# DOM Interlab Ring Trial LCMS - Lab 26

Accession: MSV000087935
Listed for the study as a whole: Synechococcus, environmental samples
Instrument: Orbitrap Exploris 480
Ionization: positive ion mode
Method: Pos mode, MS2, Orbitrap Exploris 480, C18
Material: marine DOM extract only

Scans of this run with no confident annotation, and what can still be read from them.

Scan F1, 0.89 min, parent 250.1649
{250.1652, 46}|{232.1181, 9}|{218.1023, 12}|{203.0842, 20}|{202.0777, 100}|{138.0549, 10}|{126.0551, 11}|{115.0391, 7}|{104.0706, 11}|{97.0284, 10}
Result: Low-mass fragments fit 104.0706 C4H10NO2+. No formula scored well. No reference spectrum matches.

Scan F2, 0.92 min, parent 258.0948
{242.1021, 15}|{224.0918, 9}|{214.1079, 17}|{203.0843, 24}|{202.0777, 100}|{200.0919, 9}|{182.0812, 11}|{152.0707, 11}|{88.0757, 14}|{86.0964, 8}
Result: The ion is C9H17NNaO6+. Another ion of the same compound would help confirm this. Some main peaks are unassigned, so the spectrum may be mixed.

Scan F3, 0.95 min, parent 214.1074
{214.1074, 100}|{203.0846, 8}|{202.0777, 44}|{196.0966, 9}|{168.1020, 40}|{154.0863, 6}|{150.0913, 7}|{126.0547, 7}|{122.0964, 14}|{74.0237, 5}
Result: The ion is C10H16NO4+. (p = 1.00).
Peak assignments: 214.1074: precursor | 196.0966: C10H14NO3+ (H2O lost) | 168.1020: C9H14NO2+ (CH2O2 lost) | 154.0863: C8H12NO2+ (C2H4O2 lost) | 150.0913: C9H12NO+ (CH2O2 + H2O lost) | 126.0547: C6H8NO2+ (C4H8O2 lost) | 122.0964: C8H12N+ (C2H4O4 lost) | 74.0237: C2H4NO2+
